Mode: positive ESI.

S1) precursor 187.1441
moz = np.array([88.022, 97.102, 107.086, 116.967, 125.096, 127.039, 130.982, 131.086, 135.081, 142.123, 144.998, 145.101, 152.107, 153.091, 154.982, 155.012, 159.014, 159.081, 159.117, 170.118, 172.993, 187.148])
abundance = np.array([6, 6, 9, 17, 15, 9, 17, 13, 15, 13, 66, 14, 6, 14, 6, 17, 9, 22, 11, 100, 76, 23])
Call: Likely formula C9H18N2O2 ([M+H]+, ion C9H19N2O2+). RT 628 s.

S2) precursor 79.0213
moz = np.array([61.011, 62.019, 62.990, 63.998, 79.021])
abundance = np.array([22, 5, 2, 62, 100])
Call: C2H6OS, seen as [M+H]+; assigned to Dimethyl sulfoxide, C[S+](C)[O-]. (p = 0.90). RT 628 s.
Structure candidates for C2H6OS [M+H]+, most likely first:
Dimethyl sulfoxide, C[S+](C)[O-]: 0.90
none of these: 0.10
Peak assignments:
79.021: precursor
61.011: C2H5S+ loss of H2O

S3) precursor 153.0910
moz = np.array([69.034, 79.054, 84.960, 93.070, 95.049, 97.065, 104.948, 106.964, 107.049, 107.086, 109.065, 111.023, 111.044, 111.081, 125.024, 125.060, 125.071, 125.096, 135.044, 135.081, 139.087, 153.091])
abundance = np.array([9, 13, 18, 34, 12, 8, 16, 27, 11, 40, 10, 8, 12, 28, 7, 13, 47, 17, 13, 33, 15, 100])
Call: Composition C9H13O2+; not identified further. Possibly formed in the source. (p = 0.96). RT 629 s.
Peak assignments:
153.091: precursor
135.081: C9H11O+ loss of H2O
125.096: C8H13O+ loss of CO
125.060: C7H9O2+ loss of C2H4
111.081: C7H11O+ loss of C2H2O
111.044: C6H7O2+ loss of C3H6
109.065: C7H9O+ loss of C2H4O
107.086: C8H11+ loss of CH2O2
107.049: C7H7O+ loss of C2H6O
97.065: C6H9O+ loss of C3H4O
95.049: C6H7O+ loss of C3H6O
93.070: C7H9+ loss of C2H4O2
79.054: C6H7+ loss of C3H6O2
69.034: C4H5O+ loss of C5H8O

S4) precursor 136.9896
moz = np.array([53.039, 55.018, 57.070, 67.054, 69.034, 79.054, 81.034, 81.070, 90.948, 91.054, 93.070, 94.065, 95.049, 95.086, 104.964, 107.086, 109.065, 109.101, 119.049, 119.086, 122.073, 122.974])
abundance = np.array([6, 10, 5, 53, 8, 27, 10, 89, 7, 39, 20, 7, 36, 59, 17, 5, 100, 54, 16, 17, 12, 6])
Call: Neutral losses: CH4O to 104.964. Fragments with one fitting formula: 55.018 C3H3O+. RT 630 s.

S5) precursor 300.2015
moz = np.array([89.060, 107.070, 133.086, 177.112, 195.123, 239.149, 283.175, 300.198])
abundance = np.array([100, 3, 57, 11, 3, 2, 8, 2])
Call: Likely Hexaethylene glycol, OCCOCCOCCOCCOCCOCCO (C12H26O7, [M+NH4]+). Class: Organooxygen compounds. (p = 0.80). RT 630 s.
Structure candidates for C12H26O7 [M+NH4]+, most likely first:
Hexaethylene glycol, OCCOCCOCCOCCOCCOCCO: 0.80
none of these: 0.20
Peak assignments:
283.175: C12H27O7+ loss of NH3
133.086: C6H13O3+ from *CCOCCOCCO
89.060: C4H9O2+ from *CCOCCO

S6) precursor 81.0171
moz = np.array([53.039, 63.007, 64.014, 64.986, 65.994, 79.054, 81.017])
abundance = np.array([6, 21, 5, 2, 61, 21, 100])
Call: Neutral losses: H2O to 63.007. RT 631 s.

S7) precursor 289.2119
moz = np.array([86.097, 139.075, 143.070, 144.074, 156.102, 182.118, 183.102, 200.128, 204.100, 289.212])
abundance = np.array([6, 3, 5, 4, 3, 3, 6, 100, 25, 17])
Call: Fragments with one fitting formula: 86.097 C5H12N+. Ranked ion formulas (unconfirmed): C14H29N2O4+, score 0.30. RT 631 s.

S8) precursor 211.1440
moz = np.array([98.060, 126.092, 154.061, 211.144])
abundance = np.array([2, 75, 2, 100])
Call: Likely formula C11H18N2O2 ([M+H]+, ion C11H19N2O2+). (p = 0.85). RT 632 s.
Peak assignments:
211.144: precursor
126.092: C7H12NO+ loss of C4H7NO

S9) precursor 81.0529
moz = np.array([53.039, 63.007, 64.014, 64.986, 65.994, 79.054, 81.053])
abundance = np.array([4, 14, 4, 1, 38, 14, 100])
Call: Tentative composition C5H6N+. What was isolated is the M+1 isotope of that ion. RT 632 s.

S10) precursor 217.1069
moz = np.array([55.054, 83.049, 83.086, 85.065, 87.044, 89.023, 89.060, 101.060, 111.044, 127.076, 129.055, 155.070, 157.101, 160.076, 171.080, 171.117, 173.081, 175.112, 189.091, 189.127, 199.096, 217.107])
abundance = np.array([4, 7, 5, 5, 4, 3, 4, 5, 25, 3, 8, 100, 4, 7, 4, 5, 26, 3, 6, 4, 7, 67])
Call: Tentatively Lactone G (AA-DEG), O=C1CCCCC(=O)OCCOCCO1 or a related isomer (C10H16O5, [M+H]+). (p = 0.60). RT 636 s.
Structure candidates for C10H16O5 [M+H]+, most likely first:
Lactone G (AA-DEG), O=C1CCCCC(=O)OCCOCCO1: 0.45
none of these: 0.55
Peak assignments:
217.107: precursor
199.096: C10H15O4+ loss of H2O
173.081: C8H13O4+ loss of C2H4O
155.070: C8H11O3+ loss of C2H6O2
129.055: C6H9O3+ loss of C4H8O2
111.044: C6H7O2+ loss of C4H10O3
101.060: C5H9O2+ loss of C5H8O3
85.065: C5H9O+ loss of C5H8O4
83.086: C6H11+ loss of C4H6O5
83.049: C5H7O+ loss of C5H10O4
55.054: C4H7+ loss of C6H10O5

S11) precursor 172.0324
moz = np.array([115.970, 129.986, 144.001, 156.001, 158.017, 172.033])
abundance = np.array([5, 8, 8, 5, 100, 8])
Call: Likely metal adduct ion. (p = 0.56). RT 638 s.

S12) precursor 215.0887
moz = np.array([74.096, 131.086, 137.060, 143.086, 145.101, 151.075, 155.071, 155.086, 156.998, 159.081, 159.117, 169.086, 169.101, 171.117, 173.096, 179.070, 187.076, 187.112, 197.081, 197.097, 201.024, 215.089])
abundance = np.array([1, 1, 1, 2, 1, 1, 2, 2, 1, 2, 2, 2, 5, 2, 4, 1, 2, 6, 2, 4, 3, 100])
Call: Tentative composition C8H16NaO5+. This spectrum alone may not be enough to confirm it. RT 638 s.

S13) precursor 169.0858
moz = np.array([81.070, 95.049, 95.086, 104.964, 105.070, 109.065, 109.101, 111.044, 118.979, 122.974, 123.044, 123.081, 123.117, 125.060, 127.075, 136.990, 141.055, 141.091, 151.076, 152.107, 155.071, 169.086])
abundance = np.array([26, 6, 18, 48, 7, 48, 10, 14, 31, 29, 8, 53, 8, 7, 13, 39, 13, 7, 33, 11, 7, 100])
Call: Likely formula C9H12O3 ([M+H]+, ion C9H13O3+). (p = 0.75). RT 638 s.
Structure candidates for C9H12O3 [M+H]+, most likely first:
Epoxyoxophorone, CC1(C)CC(=O)C2OC2(C)C1=O: 0.10
none of these: 0.90
Peak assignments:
169.086: precursor
155.071: C8H11O3+ loss of CH2
151.076: C9H11O2+ loss of H2O
141.091: C8H13O2+ loss of CO
141.055: C7H9O3+ loss of C2H4
127.075: C7H11O2+ loss of C2H2O
125.060: C7H9O2+ loss of C2H4O
123.081: C8H11O+ loss of CH2O2
123.044: C7H7O2+ loss of C2H6O
111.044: C6H7O2+ loss of C3H6O
109.065: C7H9O+ loss of C2H4O2
105.070: C8H9+ loss of CH2O2 + H2O
95.086: C7H11+ loss of C2H2O3
95.049: C6H7O+ loss of C3H6O2
81.070: C6H9+ loss of C3H4O3

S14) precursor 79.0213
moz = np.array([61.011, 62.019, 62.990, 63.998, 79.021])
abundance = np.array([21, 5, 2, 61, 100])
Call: C2H6OS, seen as [M+H]+; assigned to Dimethyl sulfoxide, C[S+](C)[O-]. (p = 0.90). RT 639 s.
Structure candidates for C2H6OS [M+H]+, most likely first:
Dimethyl sulfoxide, C[S+](C)[O-]: 0.90
none of these: 0.10
Peak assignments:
79.021: precursor
61.011: C2H5S+ loss of H2O

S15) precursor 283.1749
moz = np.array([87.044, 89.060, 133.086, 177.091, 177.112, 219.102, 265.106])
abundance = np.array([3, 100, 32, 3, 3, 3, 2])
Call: Likely Hexaethylene glycol, OCCOCCOCCOCCOCCOCCO (C12H26O7, [M+H]+). (p = 0.81). RT 639 s.
Structure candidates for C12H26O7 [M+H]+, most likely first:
Hexaethylene glycol, OCCOCCOCCOCCOCCOCCO: 0.81
none of these: 0.19
Peak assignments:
133.086: C6H13O3+ from *CCOCCOCCO
89.060: C4H9O2+ from *CCOCCO

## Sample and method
Mass spectrometer: Q Exactive HF
Preparation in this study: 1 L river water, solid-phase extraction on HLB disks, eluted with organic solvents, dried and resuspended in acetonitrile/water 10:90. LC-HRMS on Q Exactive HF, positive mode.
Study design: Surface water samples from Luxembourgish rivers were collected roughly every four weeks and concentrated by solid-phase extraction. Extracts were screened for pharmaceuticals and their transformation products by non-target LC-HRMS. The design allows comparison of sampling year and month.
Method: LC-HRMS Q Exactive HF, positive mode
Extract: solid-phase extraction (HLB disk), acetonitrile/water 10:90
Setting: river, Luxembourg monitoring
Material: river surface water
Title: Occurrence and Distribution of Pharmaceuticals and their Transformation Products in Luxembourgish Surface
